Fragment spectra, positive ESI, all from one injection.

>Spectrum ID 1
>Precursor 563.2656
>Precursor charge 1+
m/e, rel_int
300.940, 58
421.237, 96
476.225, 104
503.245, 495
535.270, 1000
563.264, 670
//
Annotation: Best ion formula, uncertain: C34H35N4O4+. Class: Tetrapyrroles and derivatives. Estimated probability 0.82. RT = 541 s.
Candidates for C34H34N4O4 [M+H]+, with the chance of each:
- C=CC1=C(C)c2cc3[nH]c(cc4nc(cc5[nH]c(cc1n2)c(C)c5CCC(=O)O)C(CCOC=O)=C4C)c(C)c3C=C (20%)
- other (80%)
Assigned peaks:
- 563.264 = C34H35N4O4+ precursor
- 535.270 = C33H35N4O3+

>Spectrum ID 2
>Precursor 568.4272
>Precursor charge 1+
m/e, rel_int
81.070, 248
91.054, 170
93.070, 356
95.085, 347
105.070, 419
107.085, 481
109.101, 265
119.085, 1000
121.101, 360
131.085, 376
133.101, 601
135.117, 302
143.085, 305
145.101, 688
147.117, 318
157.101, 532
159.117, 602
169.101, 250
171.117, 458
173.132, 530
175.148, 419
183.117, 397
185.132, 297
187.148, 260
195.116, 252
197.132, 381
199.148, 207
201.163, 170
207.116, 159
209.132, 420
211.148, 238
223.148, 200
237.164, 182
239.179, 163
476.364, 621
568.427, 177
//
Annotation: Fragments with one fitting formula: 173.132 C13H17+, 171.117 C13H15+, 169.101 C13H13+, 159.117 C12H15+, 157.101 C12H13+, 147.117 C11H15+, 145.101 C11H13+, 143.085 C11H11+, 135.117 C10H15+, 133.101 C10H13+, 131.085 C10H11+, 121.101 C9H13+, 119.085 C9H11+, 109.101 C8H13+, 107.085 C8H11+, 105.070 C8H9+, 95.085 C7H11+, 93.070 C7H9+, 91.054 C7H7+, 81.070 C6H9+. Commonly read as 91.054 (benzyl or tropylium), though other structures fit. Formula candidates: C36H59NO2P+ (score 0.14, explains 100%). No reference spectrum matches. RT = 542 s

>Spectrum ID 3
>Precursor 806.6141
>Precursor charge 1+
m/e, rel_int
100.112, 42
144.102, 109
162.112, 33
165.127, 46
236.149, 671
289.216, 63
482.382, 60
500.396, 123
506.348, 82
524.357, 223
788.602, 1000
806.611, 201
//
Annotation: Mass differences fit H2O to 788.602. Fragments with one fitting formula: 144.102 C7H14NO2+. Formula: undetermined. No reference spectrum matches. RT = 544 s

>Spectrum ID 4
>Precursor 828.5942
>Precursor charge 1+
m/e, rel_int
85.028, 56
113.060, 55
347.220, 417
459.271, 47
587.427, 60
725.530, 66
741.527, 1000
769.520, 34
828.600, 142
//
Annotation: Fragments with one fitting formula: 113.060 C6H9O2+, 85.028 C4H5O2+. Formula: undetermined. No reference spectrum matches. RT = 545 s

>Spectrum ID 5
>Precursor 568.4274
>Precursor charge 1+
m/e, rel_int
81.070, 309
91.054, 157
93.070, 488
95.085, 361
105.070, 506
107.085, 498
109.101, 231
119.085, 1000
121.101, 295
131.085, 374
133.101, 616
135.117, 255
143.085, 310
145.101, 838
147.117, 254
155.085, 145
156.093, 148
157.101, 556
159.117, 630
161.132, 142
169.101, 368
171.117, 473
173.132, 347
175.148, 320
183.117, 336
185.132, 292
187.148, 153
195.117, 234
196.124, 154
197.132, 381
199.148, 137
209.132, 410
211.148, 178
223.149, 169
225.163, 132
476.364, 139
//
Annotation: Fragments with one fitting formula: 173.132 C13H17+, 171.117 C13H15+, 169.101 C13H13+, 161.132 C12H17+, 159.117 C12H15+, 157.101 C12H13+, 155.085 C12H11+, 147.117 C11H15+, 145.101 C11H13+, 143.085 C11H11+, 135.117 C10H15+, 133.101 C10H13+, 131.085 C10H11+, 121.101 C9H13+, 119.085 C9H11+, 109.101 C8H13+, 107.085 C8H11+, 105.070 C8H9+, 95.085 C7H11+, 93.070 C7H9+, 91.054 C7H7+, 81.070 C6H9+. Commonly read as 91.054 (benzyl or tropylium), though other structures fit. Formula candidates: C36H59NO2P+ (score 0.14, explains 100%). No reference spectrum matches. RT = 547 s

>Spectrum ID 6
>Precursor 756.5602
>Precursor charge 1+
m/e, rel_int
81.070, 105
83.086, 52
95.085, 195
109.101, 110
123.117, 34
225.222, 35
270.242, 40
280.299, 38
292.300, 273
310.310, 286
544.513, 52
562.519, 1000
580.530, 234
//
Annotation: Tentatively CCCCC=CCCCCCCCCC(O)C(=O)NC(COC1OC(C(=O)O)C(O)C(O)C1O)C(O)CCCCCCCCCC=CCCCCCC or a related isomer (C42H77NO10, [M+H]+). Class: Sphingolipids. Estimated probability 0.52. RT = 548 s.
Candidates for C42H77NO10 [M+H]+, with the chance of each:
- CCCCC=CCCCCCCCCC(O)C(=O)NC(COC1OC(C(=O)O)C(O)C(O)C1O)C(O)CCCCCCCCCC=CCCCCCC (20%)
- other (80%)
Assigned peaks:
- 580.530 = C36H70NO4+
- 562.519 = C36H68NO3+
- 310.310 = C20H40NO+
- 292.300 = C20H38N+
- 270.242 = C16H32NO2+
- 109.101 = C8H13+
- 95.085 = C7H11+
- 83.086 = C6H11+
- 81.070 = C6H9+

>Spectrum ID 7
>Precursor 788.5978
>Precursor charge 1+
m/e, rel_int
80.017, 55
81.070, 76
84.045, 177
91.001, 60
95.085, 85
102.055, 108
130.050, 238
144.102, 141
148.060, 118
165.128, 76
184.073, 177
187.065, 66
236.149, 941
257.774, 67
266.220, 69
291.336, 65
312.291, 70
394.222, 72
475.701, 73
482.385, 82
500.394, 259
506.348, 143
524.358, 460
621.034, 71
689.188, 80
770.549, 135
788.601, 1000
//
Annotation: Fragments with one fitting formula: 165.128 C11H17O+, 144.102 C7H14NO2+, 130.050 C5H8NO3+, 102.055 C4H8NO2+, 95.085 C7H11+, 84.045 C4H6NO+, 81.070 C6H9+. Commonly read as 84.045 (glutamate or glutamine fragment), though other structures fit. Formula: undetermined. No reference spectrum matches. RT = 549 s

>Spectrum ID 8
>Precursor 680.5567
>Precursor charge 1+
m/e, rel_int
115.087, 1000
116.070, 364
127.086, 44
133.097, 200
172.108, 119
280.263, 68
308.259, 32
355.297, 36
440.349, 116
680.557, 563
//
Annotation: Best ion formula, uncertain: C39H74N3O6+. Estimated probability 0.58. RT = 551 s.
Assigned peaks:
- 680.557 = C39H74N3O6+ precursor
- 280.263 = C18H34NO+
- 172.108 = C7H14N3O2+
- 133.097 = C5H13N2O2+
- 127.086 = C6H11N2O+
- 116.070 = C5H10NO2+
- 115.087 = C5H11N2O+

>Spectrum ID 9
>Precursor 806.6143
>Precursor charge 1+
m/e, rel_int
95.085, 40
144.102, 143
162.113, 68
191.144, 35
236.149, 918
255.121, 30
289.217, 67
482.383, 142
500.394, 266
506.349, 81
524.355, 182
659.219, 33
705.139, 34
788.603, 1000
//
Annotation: Mass differences fit H2O to 788.603. Fragments with one fitting formula: 162.113 C7H16NO3+, 144.102 C7H14NO2+. Formula: undetermined. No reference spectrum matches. RT = 555 s

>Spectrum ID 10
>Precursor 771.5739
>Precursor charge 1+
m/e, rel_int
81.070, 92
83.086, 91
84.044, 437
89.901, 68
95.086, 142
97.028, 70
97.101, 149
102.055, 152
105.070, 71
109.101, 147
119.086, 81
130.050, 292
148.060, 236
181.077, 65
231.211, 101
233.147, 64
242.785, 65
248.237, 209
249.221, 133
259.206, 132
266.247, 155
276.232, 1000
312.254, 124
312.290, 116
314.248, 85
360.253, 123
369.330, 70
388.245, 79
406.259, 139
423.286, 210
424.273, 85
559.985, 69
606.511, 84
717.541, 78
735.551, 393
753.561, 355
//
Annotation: Likely formula C42H78N2O10 ([M+H]+, ion C42H79N2O10+). Estimated probability 0.79. RT = 557 s.
Assigned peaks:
- 753.561 = C42H77N2O9+
- 735.551 = C42H75N2O8+
- 717.541 = C42H73N2O7+
- 606.511 = C37H68NO5+
- 423.286 = C23H39N2O5+
- 406.259 = C23H36NO5+
- 360.253 = C22H34NO3+
- 314.248 = C21H32NO+
- 312.290 = C19H38NO2+
- 312.254 = C18H34NO3+
- 276.232 = C18H30NO+
- 266.247 = C17H32NO+
- 259.206 = C18H27O+
- 249.221 = C17H29O+
- 248.237 = C17H30N+
- 231.211 = C17H27+
- 181.077 = C12H9N2+
- 148.060 = C5H10NO4+
- 130.050 = C5H8NO3+
- 119.086 = C9H11+
- 109.101 = C8H13+
- 105.070 = C8H9+
- 102.055 = C4H8NO2+
- 97.101 = C7H13+
- 97.028 = C5H5O2+
- 95.086 = C7H11+
- 84.044 = C4H6NO+
- 83.086 = C6H11+
- 81.070 = C6H9+

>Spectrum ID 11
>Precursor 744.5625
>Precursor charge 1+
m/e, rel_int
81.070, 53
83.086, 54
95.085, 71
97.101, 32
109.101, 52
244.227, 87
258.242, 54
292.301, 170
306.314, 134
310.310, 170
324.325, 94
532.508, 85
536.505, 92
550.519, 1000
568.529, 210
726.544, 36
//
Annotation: Likely formula C41H77NO10 ([M+H]+, ion C41H78NO10+). Class: Sphingolipids. Estimated probability 0.91. RT = 558 s.
Candidates, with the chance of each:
- CCCCCCC=CCCCCCCCCCC(O)C(COC1OC(C(=O)O)C(O)C(O)C1O)NC(=O)C(O)CCCCCCCCCCCCC as [M+H]+ (9%)
- CCCCCCCCCCCCCCCCC(O)C(O)C(COC1OC(C(=O)O)C(O)C(O)C1O)NC(=O)C(O)CCCCCCCCCCCCC as [M+H-H2O]+ (in silico) (9%)
- CCCCCCCCCCCCC(O)C(=O)NC(COC1OC(C(=O)O)C(O)C(O)C1O)C(O)CCCCCCCCCC1CC1CCCCCC as [M+H]+ (9%)
- other (73%)
Assigned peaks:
- 568.529 = C35H70NO4+
- 550.519 = C35H68NO3+
- 536.505 = C34H66NO3+
- 532.508 = C35H66NO2+
- 324.325 = C21H42NO+
- 310.310 = C20H40NO+
- 306.314 = C21H40N+
- 292.301 = C20H38N+
- 258.242 = C15H32NO2+
- 244.227 = C14H30NO2+
- 109.101 = C8H13+
- 95.085 = C7H11+
- 83.086 = C6H11+
- 81.070 = C6H9+

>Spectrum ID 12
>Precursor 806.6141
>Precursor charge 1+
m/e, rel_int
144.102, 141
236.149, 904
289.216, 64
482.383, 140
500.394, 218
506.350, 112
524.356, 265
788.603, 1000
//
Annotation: Mass differences fit H2O to 788.603. Fragments with one fitting formula: 144.102 C7H14NO2+. Formula: undetermined. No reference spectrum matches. RT = 561 s

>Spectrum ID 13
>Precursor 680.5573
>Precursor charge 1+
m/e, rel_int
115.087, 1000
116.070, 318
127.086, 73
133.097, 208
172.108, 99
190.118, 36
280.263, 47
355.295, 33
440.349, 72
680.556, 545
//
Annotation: Best ion formula, uncertain: C39H74N3O6+. Estimated probability 0.58. RT = 562 s.
Assigned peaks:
- 680.556 = C39H74N3O6+ precursor
- 280.263 = C18H34NO+
- 172.108 = C7H14N3O2+
- 133.097 = C5H13N2O2+
- 127.086 = C6H11N2O+
- 116.070 = C5H10NO2+
- 115.087 = C5H11N2O+

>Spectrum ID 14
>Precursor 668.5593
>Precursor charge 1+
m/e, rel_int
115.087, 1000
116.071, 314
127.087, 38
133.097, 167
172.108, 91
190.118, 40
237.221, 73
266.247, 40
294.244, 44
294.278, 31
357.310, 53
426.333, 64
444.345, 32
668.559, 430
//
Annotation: Fragments with one fitting formula: 172.108 C7H14N3O2+, 133.097 C5H13N2O2+, 116.071 C5H10NO2+, 115.087 C5H11N2O+. Formula: undetermined. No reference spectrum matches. RT = 564 s

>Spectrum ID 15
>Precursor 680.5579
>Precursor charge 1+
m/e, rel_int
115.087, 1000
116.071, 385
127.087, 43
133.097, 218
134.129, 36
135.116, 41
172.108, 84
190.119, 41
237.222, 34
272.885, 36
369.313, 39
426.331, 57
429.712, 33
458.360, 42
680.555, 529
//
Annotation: Best ion formula, uncertain: C39H74N3O6+. Estimated probability 0.58. RT = 567 s.
Assigned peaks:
- 680.555 = C39H74N3O6+ precursor
- 426.331 = C23H44N3O4+
- 190.119 = C7H16N3O3+
- 172.108 = C7H14N3O2+
- 135.116 = C10H15+
- 133.097 = C5H13N2O2+
- 127.087 = C6H11N2O+
- 116.071 = C5H10NO2+
- 115.087 = C5H11N2O+

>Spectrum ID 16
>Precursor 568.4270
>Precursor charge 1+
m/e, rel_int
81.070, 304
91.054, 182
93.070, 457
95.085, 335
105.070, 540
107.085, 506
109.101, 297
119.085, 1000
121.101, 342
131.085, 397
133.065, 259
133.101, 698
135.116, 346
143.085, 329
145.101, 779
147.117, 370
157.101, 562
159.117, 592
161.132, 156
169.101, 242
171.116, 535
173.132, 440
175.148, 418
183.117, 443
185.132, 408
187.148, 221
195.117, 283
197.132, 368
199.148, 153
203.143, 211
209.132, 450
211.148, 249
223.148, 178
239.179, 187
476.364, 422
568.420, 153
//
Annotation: Fragments with one fitting formula: 173.132 C13H17+, 171.116 C13H15+, 169.101 C13H13+, 159.117 C12H15+, 157.101 C12H13+, 147.117 C11H15+, 145.101 C11H13+, 143.085 C11H11+, 135.116 C10H15+, 133.101 C10H13+, 131.085 C10H11+, 121.101 C9H13+, 119.085 C9H11+, 109.101 C8H13+, 107.085 C8H11+, 105.070 C8H9+, 95.085 C7H11+, 93.070 C7H9+, 91.054 C7H7+, 81.070 C6H9+. Commonly read as 91.054 (benzyl or tropylium), though other structures fit. Formula candidates: C36H59NO2P+ (score 0.11, explains 100%). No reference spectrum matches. RT = 568 s

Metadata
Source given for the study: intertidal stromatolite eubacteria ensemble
Instrument: Q Exactive
Preparation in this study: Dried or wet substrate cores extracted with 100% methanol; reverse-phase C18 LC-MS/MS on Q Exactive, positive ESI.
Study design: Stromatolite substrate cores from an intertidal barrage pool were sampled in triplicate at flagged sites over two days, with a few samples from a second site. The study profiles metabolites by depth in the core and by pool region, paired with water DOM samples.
Extract: methanol (100%)
Time: day 1
Material: stromatolite substrate core
Method: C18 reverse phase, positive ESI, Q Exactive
Core depth: middle
Setting: Lower of pool
Title: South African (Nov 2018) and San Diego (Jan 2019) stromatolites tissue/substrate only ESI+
